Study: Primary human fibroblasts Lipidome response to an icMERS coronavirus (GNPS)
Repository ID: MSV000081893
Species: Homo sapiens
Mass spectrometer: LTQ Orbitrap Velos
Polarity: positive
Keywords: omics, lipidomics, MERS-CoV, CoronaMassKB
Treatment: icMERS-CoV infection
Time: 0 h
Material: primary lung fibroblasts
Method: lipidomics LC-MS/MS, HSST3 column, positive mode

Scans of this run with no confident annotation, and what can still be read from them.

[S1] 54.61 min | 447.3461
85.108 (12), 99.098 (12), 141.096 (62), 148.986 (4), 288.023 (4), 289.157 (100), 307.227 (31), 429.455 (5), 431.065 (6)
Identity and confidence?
Ion formula C28H47O4+; adduct and structure open. A better scan would help confirm this. Much of the strong signal is not assigned to this ion.

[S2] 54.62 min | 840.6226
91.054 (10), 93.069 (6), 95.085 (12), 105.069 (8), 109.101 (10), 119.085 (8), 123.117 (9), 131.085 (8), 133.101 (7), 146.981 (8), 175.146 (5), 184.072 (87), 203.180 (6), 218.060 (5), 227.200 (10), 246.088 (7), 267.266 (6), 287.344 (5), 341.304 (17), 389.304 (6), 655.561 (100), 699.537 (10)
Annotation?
Fragments with one fitting formula: 131.085 C10H11+, 123.117 C9H15+, 109.101 C8H13+, 95.085 C7H11+, 93.069 C7H9+, 91.054 C7H7+.

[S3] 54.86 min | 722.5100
184.068 (32), 185.055 (7), 359.306 (31), 362.303 (5, C23H40NO2+), 364.288 (100), 364.983 (4), 597.581 (7), 598.596 (5), 704.630 (18), 705.599 (2)
Best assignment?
Best ion formula, uncertain: C41H73NO7P+. Estimated probability 0.55.

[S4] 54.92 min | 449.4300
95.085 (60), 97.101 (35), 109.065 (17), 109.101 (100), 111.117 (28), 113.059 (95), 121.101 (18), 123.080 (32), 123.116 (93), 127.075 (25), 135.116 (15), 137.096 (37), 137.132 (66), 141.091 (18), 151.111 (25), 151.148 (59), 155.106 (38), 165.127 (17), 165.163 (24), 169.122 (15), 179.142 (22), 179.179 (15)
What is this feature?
Fragments with one fitting formula: 151.148 C11H19+, 137.132 C10H17+, 135.116 C10H15+, 123.116 C9H15+, 121.101 C9H13+, 111.117 C8H15+, 109.101 C8H13+, 97.101 C7H13+, 95.085 C7H11+.

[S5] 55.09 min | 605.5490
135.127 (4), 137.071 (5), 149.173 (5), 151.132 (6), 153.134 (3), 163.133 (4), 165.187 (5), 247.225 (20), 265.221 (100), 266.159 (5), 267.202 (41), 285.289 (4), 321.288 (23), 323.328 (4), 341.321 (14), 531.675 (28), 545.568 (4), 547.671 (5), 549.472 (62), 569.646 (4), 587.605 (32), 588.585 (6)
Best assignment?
Best ion formula, uncertain: C39H73O4+.

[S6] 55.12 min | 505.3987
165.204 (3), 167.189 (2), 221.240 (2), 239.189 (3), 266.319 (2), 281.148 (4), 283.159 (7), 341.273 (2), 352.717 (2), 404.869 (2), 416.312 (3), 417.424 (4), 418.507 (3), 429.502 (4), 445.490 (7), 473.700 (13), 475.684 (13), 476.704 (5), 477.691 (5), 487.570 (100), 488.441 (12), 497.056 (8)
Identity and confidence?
Likely siloxane background ion. A better scan would help confirm this. Estimated probability 0.93.

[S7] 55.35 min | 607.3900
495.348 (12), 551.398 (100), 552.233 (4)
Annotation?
Likely formula C38H55O4P ([M+H]+, ion C38H56O4P+). A better scan would help confirm this. Estimated probability 0.82.
Possible structures for C38H55O4P [M+H]+ (probability): 0.13 CC(C)(C)c1ccc(OP(=O)(Oc2ccc(C(C)(C)C)cc2C(C)(C)C)Oc2ccc(C(C)(C)C)cc2C(C)(C)C)cc1 (in silico); 0.03 (2-tert-butylphenyl) bis(2,4-ditert-butylphenyl) phosphate, CC(C)(C)c1ccc(OP(=O)(Oc2ccccc2C(C)(C)C)Oc2ccc(C(C)(C)C)cc2C(C)(C)C)c(C(C)(C)C)c1; 0.84 other

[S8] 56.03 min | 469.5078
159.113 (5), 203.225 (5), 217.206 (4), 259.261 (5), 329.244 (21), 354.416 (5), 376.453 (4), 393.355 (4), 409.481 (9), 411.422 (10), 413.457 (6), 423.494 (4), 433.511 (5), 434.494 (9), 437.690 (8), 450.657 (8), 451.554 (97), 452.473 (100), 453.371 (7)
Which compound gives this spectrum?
Best ion formula, uncertain: C30H65N2O+. A better scan would help confirm this.

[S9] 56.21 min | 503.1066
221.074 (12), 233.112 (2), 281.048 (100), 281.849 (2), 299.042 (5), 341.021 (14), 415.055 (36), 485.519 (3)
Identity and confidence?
Likely nickel adduct ion: NiC15H31N3O10S+. Estimated probability 0.58.

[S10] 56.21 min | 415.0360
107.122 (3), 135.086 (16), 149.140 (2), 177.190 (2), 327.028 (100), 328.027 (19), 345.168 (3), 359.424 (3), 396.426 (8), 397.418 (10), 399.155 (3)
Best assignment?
Likely inorganic or metal-containing ion. A better scan would help confirm this. Estimated probability 0.77.

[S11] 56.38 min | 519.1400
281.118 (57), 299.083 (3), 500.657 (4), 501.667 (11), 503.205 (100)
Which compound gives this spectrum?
Likely siloxane background ion. A better scan would help confirm this. Estimated probability 0.93.

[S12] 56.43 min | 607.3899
383.139 (2), 439.202 (22, C26H32O4P+), 495.264 (100, C30H40O4P+), 551.327 (28, C34H48O4P+ (C4H8 lost)), 607.389 (2, C38H56O4P+ precursor)
Annotation?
Likely formula C38H55O4P ([M+H]+, ion C38H56O4P+). Likely class: Organic phosphoric acids and derivatives. Estimated probability 0.88.
Possible structures for C38H55O4P [M+H]+ (probability): 0.16 CC(C)(C)c1ccc(OP(=O)(Oc2ccc(C(C)(C)C)cc2C(C)(C)C)Oc2ccc(C(C)(C)C)cc2C(C)(C)C)cc1 (in silico); 0.04 (2-tert-butylphenyl) bis(2,4-ditert-butylphenyl) phosphate, CC(C)(C)c1ccc(OP(=O)(Oc2ccccc2C(C)(C)C)Oc2ccc(C(C)(C)C)cc2C(C)(C)C)c(C(C)(C)C)c1; 0.80 other

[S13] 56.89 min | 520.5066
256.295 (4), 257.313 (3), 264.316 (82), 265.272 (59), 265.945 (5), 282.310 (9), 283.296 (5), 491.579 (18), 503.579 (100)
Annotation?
Ion formula C34H66NO2+; adduct and structure open. A better scan would help confirm this. Much of the strong signal is not assigned to this ion.

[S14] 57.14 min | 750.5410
361.390 (22), 364.330 (100), 365.000 (6), 387.395 (48, C28H51+), 390.346 (100), 391.176 (3), 609.647 (6), 732.671 (32)
Identity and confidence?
Ion formula C43H77NO7P+; adduct and structure open. Likely class: Glycerophospholipids. A better scan would help confirm this. Estimated probability 0.97.

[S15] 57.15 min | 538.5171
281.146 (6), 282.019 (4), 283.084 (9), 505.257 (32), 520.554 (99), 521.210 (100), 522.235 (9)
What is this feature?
Best ion formula, uncertain: C34H68NO3+. A better scan would help confirm this. Much of the strong signal is not assigned to this ion.

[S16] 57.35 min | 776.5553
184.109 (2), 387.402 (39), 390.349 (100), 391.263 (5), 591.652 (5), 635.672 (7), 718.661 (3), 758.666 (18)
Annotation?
Ion formula C45H79NO7P+; adduct and structure open. Likely class: Glycerophospholipids. A better scan would help confirm this. Estimated probability 0.98.

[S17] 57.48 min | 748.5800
184.109 (100, C6H19NO3P+), 185.048 (3), 227.219 (6), 255.266 (5, C17H35O+), 283.275 (7), 311.346 (11), 364.319 (43, C23H42NO2+), 385.327 (15), 607.685 (3), 730.708 (8), 731.784 (2)
Which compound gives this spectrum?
Best ion formula, uncertain: C41H83NO8P+. A better scan would help confirm this. Estimated probability 0.57.

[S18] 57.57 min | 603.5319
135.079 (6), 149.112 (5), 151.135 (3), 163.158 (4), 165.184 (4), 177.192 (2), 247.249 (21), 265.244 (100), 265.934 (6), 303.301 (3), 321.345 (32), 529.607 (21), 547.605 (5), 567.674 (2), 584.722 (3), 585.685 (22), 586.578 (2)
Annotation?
Best ion formula, uncertain: C39H71O4+. A better scan would help confirm this.

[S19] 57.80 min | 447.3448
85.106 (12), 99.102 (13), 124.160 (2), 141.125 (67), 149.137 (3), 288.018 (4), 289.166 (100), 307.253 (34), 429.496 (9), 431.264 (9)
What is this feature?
Best ion formula, uncertain: C28H47O4+. A better scan would help confirm this. Much of the strong signal is not assigned to this ion.

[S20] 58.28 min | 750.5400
184.049 (27), 185.048 (7), 186.045 (3), 359.315 (29, C21H43O4+), 361.333 (10), 364.311 (60), 365.226 (2), 387.333 (26), 390.331 (45), 392.348 (100, C25H46NO2+), 393.306 (3), 609.618 (4), 626.622 (7), 732.644 (37)
Which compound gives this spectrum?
Best ion formula, uncertain: C43H77NO7P+. Likely class: Glycerophospholipids. A better scan would help confirm this. Estimated probability 0.81.

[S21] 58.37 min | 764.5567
184.074 (6), 185.069 (3), 186.116 (2), 280.324 (2), 361.336 (2), 378.337 (100, C24H44NO2+), 379.224 (3), 387.328 (46, C26H43O2+), 404.344 (11), 623.630 (7), 746.708 (21)
Best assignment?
Ion formula C44H79NO7P+; adduct and structure open. Likely class: Glycerophospholipids. A better scan would help confirm this. Estimated probability 0.98.

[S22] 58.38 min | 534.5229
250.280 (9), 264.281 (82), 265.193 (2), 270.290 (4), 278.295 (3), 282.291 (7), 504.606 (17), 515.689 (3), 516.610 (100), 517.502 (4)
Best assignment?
Ion formula C35H68NO2+; adduct and structure open. A better scan would help confirm this. Much of the strong signal is not assigned to this ion.
